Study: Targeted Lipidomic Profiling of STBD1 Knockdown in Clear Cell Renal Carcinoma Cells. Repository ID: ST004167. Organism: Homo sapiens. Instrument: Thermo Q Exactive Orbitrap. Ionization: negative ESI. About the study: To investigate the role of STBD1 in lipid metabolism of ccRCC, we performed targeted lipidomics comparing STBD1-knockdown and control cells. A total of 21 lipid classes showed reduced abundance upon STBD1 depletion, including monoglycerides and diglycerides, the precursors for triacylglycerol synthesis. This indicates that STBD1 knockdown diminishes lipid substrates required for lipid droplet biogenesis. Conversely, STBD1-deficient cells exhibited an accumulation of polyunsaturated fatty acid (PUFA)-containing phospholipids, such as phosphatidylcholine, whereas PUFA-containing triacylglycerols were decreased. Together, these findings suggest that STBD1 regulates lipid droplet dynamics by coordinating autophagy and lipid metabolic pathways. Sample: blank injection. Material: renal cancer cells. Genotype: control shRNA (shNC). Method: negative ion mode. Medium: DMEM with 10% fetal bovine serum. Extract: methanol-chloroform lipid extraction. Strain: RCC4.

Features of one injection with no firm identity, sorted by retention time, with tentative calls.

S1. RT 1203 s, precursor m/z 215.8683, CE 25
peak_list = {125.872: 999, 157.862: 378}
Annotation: Reads as inorganic or metal-containing ion.

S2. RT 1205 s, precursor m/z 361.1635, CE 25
peak_list = {87.975: 246, 111.914: 204, 166.990: 217, 221.154: (639, "C14H21O2-"), 236.105: (999, "C13H16O4-•"), 293.175: (729, "C17H25O4- loss of CHNaO2"), 361.165: (260, "C18H26NaO6- (precursor)")}
Annotation: Ion C18H26NaO6-, likely [M-H+HCOONa]- of C17H26O4; structure open. This ion alone may not settle the call.

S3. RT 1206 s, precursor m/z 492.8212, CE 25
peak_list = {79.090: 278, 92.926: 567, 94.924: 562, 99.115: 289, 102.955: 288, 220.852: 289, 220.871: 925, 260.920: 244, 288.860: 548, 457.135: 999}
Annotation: Reads as inorganic or metal-containing ion.

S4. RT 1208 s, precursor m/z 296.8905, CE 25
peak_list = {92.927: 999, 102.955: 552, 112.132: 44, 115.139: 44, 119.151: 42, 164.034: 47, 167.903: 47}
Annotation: Reads as inorganic or metal-containing ion.

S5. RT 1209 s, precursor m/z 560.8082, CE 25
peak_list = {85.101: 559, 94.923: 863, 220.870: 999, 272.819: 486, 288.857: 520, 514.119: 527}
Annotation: Reads as inorganic or metal-containing ion.

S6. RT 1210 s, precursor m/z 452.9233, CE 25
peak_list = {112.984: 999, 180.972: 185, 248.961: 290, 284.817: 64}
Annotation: Reads as inorganic or metal-containing ion.

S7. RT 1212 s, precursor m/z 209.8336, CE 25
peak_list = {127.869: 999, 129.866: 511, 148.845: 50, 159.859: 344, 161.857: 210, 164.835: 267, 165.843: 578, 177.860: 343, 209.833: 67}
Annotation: Reads as inorganic or metal-containing ion.

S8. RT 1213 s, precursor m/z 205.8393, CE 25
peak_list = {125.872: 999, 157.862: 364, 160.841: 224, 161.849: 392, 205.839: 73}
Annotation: Reads as inorganic or metal-containing ion.

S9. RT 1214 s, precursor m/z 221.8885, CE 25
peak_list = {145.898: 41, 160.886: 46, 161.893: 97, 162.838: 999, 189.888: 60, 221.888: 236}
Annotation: Reads as inorganic or metal-containing ion.

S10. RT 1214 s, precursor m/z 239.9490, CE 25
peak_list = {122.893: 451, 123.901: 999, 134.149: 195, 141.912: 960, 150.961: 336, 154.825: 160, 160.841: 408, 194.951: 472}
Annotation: Reads as inorganic or metal-containing ion.

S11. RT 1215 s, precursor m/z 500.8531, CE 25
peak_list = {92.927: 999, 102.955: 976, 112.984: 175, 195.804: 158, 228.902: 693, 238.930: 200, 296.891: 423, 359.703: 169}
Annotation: Reads as inorganic or metal-containing ion.

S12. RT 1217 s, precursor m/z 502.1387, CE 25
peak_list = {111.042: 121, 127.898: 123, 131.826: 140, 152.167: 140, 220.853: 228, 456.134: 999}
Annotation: Mass differences fit CH2O2 to 456.134. Candidate ion formulas, none certain: C24H25ClN3O7-, score 0.27; C21H28NO11S-, score 0.19.

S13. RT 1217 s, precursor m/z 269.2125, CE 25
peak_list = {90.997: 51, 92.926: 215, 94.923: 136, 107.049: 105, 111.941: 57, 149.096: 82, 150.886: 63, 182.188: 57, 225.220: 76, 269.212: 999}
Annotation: Best ion formula, uncertain: C16H29O3-. The call may need more than this one scan. The spectrum may be mixed.

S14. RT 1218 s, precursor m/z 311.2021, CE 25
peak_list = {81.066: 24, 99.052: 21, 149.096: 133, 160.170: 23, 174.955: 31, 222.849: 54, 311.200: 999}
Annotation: Ion C21H27O2-, likely [M-H]- of C21H28O2; structure open.

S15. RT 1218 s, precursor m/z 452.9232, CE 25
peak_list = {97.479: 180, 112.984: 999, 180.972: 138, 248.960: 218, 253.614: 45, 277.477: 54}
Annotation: Reads as inorganic or metal-containing ion.

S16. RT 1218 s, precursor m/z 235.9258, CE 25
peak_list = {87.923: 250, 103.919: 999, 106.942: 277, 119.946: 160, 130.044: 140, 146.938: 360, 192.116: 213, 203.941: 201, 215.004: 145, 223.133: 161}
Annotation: Reads as inorganic or metal-containing ion.

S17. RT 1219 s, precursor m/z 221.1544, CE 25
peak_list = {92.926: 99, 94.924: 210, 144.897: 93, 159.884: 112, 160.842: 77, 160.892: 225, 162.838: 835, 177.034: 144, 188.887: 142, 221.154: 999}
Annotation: The ion is C14H21O2-. Possibly formed in the source. Some main peaks are unassigned, so the spectrum may be mixed.

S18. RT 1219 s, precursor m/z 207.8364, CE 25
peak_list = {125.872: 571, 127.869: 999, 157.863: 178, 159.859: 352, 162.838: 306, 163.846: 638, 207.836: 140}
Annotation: Reads as inorganic or metal-containing ion.

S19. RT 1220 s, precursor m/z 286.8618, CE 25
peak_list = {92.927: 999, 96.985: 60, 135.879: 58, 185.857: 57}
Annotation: Reads as inorganic or metal-containing ion.

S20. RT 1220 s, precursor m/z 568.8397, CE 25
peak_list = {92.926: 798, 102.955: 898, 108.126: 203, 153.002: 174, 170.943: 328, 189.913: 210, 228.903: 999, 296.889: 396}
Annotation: Reads as inorganic or metal-containing ion.

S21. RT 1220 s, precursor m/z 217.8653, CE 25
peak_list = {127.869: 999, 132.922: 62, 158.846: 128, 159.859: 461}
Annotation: Reads as inorganic or metal-containing ion.

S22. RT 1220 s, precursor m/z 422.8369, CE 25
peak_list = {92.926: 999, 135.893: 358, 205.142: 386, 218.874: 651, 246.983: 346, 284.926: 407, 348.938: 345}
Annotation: Reads as inorganic or metal-containing ion.

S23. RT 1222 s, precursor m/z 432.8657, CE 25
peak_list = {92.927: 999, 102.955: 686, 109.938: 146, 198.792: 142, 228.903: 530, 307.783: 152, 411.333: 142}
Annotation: Reads as inorganic or metal-containing ion.

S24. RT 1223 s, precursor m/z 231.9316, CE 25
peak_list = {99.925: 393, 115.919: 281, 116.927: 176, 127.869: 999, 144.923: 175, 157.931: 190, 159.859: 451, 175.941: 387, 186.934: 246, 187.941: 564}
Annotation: Reads as inorganic or metal-containing ion.

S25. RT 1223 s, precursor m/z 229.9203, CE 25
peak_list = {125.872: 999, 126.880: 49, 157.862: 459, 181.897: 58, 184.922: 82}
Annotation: Reads as inorganic or metal-containing ion.

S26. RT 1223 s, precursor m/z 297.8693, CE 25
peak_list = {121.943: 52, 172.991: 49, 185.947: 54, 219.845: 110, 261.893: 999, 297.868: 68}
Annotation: Reads as inorganic or metal-containing ion.

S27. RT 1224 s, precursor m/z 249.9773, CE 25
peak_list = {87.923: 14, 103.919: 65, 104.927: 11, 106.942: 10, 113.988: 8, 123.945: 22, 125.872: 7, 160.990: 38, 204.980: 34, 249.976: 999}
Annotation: Reads as inorganic or metal-containing ion.

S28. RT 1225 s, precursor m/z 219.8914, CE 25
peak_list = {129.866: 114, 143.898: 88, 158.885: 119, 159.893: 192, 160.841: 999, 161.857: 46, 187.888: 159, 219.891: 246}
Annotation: Reads as inorganic or metal-containing ion.

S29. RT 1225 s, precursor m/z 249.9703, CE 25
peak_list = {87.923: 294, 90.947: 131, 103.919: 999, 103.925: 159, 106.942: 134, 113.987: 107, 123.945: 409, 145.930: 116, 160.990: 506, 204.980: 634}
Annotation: Reads as inorganic or metal-containing ion. The spectrum may be mixed.

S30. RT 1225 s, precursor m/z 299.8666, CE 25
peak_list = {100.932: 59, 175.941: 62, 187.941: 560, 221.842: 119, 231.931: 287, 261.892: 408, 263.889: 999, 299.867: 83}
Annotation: Reads as inorganic or metal-containing ion.
